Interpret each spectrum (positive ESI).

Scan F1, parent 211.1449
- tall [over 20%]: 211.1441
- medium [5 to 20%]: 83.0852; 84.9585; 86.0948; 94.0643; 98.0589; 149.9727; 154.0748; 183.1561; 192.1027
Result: Likely formula C11H18N2O2 ([M+H]+, ion C11H19N2O2+). Elutes at 317 s.

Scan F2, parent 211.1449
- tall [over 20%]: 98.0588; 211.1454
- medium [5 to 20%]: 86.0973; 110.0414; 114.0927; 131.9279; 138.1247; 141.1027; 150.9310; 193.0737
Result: Likely formula C11H18N2O2 ([M+H]+, ion C11H19N2O2+). Likely class: Carboxylic acids and derivatives. Elutes at 318 s.
Candidates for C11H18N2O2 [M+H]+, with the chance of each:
  Cyclo(proline-leucine), CC(C)CC1NC(=O)C2CCCN2C1=O (38%)
  3-but-3-enyl-5-methyl-5-propylimidazolidine-2,4-dione, C=CCCN1C(=O)NC(C)(CCC)C1=O (3%)
  none of these (59%)
Assigned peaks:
  211.1454 precursor
  141.1027 C7H13N2O+ loss of C4H6O
  98.0588 C5H8NO+ loss of C6H11NO
  86.0973 C5H12N+ loss of C6H7NO2

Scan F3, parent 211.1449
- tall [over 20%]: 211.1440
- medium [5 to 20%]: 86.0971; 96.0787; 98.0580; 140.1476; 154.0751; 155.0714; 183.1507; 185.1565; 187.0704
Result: Likely formula C11H18N2O2 ([M+H]+, ion C11H19N2O2+). Elutes at 318 s.

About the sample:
Source given for the study: Homo sapiens
MS platform: maXis
Material: culture supernatant
Strain: Coprobacillus sp. 8 2 54BFAA
Medium: brain heart infusion broth
Method: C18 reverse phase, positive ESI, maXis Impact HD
Setting: anaerobic
Extract: SPE, 100% methanol elution
Dataset: HMP cultures full set
Tags: bacteria, cultures, gut
Accession: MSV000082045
